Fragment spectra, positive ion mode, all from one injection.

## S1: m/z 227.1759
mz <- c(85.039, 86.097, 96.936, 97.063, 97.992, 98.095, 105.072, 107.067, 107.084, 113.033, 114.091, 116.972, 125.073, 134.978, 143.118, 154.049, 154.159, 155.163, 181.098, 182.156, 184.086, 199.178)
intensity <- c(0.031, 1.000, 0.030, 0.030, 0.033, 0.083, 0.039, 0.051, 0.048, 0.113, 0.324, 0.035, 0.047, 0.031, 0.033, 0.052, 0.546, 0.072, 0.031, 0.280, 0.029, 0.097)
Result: Composition C12H23N2O2+; not identified further. A better scan would help confirm this. Confidence 0.96. Retention time: 191 s.
Structure candidates, most likely first: Cyclo(L-leucyl-leucyl), CC(C)CC1NC(=O)C(CC(C)C)NC1=O as [M+H]+: 13%; Leucylleucine, CC(C)CC(N)C(=O)NC(CC(C)C)C(=O)O as [M+H-H2O]+: 12%; Cyclo-(Leu-Ile), CCC(C)C1N=C(O)C(CC(C)C)N=C1O as [M+H]+: 4%; none of these: 71%
Peak assignments: 154.159 C10H20N+ (C2H3NO2 lost); 114.091 C6H12NO+ (C6H11NO lost); 86.097 C5H12N+ (C7H11NO2 lost)

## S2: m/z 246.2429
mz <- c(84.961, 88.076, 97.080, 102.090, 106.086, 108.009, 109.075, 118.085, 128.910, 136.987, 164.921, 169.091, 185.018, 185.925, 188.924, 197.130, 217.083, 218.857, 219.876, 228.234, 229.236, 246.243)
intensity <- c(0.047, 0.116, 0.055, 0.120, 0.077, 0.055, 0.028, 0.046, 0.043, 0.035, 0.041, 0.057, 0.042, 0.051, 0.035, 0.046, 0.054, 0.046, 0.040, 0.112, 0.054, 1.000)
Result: Composition C14H32NO2+; not identified further. Retention time: 217 s.

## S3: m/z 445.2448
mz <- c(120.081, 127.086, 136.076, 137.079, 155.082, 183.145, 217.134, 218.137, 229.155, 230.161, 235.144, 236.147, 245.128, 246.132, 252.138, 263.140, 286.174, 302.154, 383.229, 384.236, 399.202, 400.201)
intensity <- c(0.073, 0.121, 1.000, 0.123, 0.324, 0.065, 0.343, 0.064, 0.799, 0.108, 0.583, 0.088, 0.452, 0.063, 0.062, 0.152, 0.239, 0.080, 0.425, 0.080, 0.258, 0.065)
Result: Precursor loses C2H6O to 399.202. By mass alone: 136.076 C8H10NO+, 120.081 C8H10N+. Often a marker: 136.076 (tyrosine immonium); isomers are possible. Formula candidates: C23H33N4O5+ 0.13. Retention time: 185 s.

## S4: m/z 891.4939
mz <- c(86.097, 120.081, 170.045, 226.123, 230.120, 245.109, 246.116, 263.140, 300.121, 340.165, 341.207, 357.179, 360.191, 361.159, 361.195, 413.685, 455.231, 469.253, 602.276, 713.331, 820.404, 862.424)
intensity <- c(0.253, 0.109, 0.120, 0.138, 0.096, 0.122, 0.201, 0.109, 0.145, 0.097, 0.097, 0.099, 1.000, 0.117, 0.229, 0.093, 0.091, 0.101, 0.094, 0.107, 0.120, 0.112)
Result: By mass alone: 120.081 C8H10N+, 86.097 C5H12N+. Often a marker: 86.097 (leucine or isoleucine immonium); isomers are possible. Retention time: 215 s.

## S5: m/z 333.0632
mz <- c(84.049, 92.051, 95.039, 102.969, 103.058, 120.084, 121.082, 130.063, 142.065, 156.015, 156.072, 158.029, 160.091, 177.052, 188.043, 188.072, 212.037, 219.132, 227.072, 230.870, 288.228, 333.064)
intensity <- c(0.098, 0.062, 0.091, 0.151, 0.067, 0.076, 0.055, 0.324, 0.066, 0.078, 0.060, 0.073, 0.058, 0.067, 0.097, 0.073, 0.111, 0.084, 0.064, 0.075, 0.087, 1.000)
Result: [M+Na]+ of C12H14N4O4S; best candidate, uncertain: Sulfadimethoxine, COc1cc(NS(=O)(=O)c2ccc(N)cc2)nc(OC)n1. Another ion of the same compound would help confirm this. Confidence 0.50. Retention time: 202 s.
Peak assignments: 333.064 precursor; 227.072 C9H13N3O2S+•; 212.037 C9H10NO3S+ (C3H4N3NaO lost); 188.043 C7H7N3NaO2+ (C5H7NO2S lost); 177.052 C8H10NaO3+ (C4H4N4OS lost); 142.065 C10H8N+ (C2H6N3NaO4S lost); 130.063 C7H9NNa+; 103.058 C5H11S+

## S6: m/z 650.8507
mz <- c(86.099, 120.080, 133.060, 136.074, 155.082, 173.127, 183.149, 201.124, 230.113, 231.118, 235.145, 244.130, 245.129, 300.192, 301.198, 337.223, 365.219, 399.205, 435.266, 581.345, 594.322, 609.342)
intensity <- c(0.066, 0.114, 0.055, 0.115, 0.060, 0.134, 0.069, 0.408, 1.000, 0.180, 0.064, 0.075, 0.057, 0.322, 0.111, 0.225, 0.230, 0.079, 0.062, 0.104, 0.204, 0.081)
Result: By mass alone: 155.082 C7H11N2O2+, 120.080 C8H10N+. Retention time: 188 s.

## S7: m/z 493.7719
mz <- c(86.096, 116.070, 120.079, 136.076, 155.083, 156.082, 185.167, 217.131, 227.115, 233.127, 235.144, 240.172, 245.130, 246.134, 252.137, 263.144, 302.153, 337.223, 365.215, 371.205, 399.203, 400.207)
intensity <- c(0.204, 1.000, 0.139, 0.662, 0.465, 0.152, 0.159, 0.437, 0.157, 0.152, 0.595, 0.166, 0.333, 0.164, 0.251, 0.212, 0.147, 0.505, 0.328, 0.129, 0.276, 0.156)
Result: By mass alone: 116.070 C5H10NO2+, 86.096 C5H12N+. Often a marker: 86.096 (leucine or isoleucine immonium); isomers are possible. Retention time: 188 s.

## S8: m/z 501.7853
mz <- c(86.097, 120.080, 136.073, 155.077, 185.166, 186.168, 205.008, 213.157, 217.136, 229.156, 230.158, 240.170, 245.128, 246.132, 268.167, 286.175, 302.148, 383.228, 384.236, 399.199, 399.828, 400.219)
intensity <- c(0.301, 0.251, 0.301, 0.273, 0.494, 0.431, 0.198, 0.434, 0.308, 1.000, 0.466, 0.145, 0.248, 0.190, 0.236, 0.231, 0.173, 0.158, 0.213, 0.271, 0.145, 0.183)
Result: By mass alone: 120.080 C8H10N+, 86.097 C5H12N+. Often a marker: 120.080 (phenylalanine immonium), 86.097 (leucine or isoleucine immonium); isomers are possible. Retention time: 197 s.

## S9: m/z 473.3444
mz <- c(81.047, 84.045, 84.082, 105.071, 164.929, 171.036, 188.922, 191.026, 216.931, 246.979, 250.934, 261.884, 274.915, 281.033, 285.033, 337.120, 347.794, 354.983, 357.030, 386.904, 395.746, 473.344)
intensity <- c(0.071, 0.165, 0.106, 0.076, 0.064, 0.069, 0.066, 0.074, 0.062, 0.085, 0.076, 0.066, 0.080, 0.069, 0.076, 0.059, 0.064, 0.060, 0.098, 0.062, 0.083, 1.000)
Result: By mass alone: 105.071 C8H9+, 84.082 C5H10N+, 84.045 C4H6NO+. Often a marker: 84.082 (lysine or pipecolate immonium), 84.045 (glutamate or glutamine fragment); isomers are possible. Retention time: 278 s.

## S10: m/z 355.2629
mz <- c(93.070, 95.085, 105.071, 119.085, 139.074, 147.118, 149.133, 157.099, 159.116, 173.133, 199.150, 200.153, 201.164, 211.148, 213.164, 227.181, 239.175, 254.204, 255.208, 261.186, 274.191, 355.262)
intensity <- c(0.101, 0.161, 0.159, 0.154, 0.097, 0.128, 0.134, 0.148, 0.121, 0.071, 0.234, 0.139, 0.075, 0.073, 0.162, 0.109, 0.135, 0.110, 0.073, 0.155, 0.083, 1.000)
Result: Composition C24H35O2+; not identified further. Retention time: 288 s.

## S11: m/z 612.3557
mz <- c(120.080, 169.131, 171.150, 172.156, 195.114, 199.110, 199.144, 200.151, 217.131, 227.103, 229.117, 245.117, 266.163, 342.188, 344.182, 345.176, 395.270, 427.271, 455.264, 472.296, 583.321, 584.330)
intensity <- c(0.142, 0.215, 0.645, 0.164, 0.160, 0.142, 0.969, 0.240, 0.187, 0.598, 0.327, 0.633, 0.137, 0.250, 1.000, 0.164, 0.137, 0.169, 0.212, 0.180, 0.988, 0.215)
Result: By mass alone: 171.150 C9H19N2O+, 120.080 C8H10N+. Retention time: 199 s.

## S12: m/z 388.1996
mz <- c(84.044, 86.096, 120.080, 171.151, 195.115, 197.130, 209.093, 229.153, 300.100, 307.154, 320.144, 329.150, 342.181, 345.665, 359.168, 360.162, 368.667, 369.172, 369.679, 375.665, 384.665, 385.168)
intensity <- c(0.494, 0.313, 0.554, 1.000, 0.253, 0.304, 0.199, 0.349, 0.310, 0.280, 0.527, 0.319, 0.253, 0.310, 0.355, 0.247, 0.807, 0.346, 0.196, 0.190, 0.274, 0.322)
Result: By mass alone: 120.080 C8H10N+, 86.096 C5H12N+, 84.044 C4H6NO+. Often a marker: 120.080 (phenylalanine immonium), 86.096 (leucine or isoleucine immonium), 84.044 (glutamate or glutamine fragment); isomers are possible. Retention time: 186 s.

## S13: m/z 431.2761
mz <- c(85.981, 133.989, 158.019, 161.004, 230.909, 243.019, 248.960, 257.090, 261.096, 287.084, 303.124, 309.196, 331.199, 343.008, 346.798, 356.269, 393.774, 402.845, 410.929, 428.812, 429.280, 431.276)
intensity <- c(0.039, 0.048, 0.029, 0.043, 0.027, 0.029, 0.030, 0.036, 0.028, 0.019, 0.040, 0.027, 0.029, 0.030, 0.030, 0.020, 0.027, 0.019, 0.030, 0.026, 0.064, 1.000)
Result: Composition C24H40NaO5+; not identified further. A better scan would help confirm this. Retention time: 288 s.

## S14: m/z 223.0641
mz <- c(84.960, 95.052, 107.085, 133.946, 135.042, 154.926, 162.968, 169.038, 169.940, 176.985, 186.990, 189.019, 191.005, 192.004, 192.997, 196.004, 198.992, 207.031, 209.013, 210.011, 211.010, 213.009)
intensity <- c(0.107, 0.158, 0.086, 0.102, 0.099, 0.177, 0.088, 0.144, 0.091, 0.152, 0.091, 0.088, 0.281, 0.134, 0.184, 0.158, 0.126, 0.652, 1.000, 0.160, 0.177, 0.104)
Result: Best ion formula, uncertain: C9H19S3+. A better scan would help confirm this. Much of the strong signal is not assigned to this ion. Retention time: 271 s.

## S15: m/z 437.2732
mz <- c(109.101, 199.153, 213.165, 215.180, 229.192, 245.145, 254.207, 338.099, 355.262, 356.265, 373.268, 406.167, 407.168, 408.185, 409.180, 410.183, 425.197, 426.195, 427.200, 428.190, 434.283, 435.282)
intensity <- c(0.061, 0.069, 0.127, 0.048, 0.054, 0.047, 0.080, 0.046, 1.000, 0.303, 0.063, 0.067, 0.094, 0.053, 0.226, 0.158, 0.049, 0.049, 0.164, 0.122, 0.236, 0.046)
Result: Best ion formula, uncertain: C25H41O4S+. A better scan would help confirm this. Much of the strong signal is not assigned to this ion. Retention time: 293 s.

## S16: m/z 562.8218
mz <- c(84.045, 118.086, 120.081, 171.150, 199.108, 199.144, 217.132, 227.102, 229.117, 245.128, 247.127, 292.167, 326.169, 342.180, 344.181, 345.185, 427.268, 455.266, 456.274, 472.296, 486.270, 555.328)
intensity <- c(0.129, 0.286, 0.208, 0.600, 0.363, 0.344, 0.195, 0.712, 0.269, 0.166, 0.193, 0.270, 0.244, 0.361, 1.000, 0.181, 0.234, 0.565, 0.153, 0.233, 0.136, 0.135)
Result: By mass alone: 171.150 C9H19N2O+, 120.081 C8H10N+, 118.086 C5H12NO2+, 84.045 C4H6NO+. Often a marker: 120.081 (phenylalanine immonium); isomers are possible. Retention time: 184 s.

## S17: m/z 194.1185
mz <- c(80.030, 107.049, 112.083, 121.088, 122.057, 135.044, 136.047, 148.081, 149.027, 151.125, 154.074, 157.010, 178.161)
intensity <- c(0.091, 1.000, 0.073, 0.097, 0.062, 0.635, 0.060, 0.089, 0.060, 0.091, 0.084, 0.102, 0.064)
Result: Composition C11H16NO2+; not identified further. A better scan would help confirm this. Confidence 0.97. Retention time: 237 s.
Peak assignments: 135.044 C8H7O2+ (C3H9N lost); 107.049 C7H7O+ (C4H9NO lost)

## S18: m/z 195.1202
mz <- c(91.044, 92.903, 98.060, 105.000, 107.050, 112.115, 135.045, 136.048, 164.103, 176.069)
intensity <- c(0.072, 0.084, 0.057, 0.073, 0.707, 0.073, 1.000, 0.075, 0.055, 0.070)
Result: Best ion formula, uncertain: C11H16NO2+. The selected precursor is its M+1 isotope peak. Confidence 0.88. Retention time: 280 s.

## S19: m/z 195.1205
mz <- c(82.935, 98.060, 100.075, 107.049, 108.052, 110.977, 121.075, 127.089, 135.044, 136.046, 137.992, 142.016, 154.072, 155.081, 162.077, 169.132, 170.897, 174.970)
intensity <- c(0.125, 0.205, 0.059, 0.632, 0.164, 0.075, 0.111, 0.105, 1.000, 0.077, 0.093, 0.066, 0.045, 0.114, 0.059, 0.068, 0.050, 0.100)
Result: Best ion formula, uncertain: C11H16NO2+. The selected precursor is its M+1 isotope peak. Confidence 0.89. Retention time: 251 s.

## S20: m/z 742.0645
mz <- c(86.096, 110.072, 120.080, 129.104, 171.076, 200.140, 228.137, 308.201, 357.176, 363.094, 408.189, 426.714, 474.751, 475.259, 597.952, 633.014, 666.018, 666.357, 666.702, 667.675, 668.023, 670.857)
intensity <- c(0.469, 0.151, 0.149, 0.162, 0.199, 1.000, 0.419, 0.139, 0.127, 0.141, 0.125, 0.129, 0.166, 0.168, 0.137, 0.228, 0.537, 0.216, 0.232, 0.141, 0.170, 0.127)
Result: By mass alone: 171.076 C7H11N2O3+, 120.080 C8H10N+, 86.096 C5H12N+. Often a marker: 86.096 (leucine or isoleucine immonium); isomers are possible. Retention time: 220 s.

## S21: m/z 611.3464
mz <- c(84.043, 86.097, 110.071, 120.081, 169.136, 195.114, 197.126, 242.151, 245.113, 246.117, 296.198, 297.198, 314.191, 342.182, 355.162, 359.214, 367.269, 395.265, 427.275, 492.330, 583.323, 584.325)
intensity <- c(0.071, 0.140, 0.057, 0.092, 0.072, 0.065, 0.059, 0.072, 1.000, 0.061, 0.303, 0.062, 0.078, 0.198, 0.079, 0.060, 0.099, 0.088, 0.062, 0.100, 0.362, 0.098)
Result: By mass alone: 120.081 C8H10N+, 86.097 C5H12N+. Retention time: 192 s.

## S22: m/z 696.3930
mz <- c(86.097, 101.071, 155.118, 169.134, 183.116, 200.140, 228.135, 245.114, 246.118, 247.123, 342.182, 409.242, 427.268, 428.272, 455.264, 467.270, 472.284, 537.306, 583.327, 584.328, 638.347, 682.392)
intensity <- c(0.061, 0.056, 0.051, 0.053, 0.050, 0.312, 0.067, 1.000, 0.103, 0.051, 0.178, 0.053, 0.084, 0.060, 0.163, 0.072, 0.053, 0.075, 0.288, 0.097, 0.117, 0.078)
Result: By mass alone: 101.071 C4H9N2O+, 86.097 C5H12N+. Retention time: 210 s.

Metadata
Source given for the study: multiple bacteria species
MS platform: maXis
Sample: medium: reinforced clostridial medium with bile salts; time: 72 h anaerobic incubation; strain: Bacteroides sp. D2; material: bacterial culture; method: polar C18 reverse phase, positive ESI, maXis Q-ToF; extract: methanol
Dataset: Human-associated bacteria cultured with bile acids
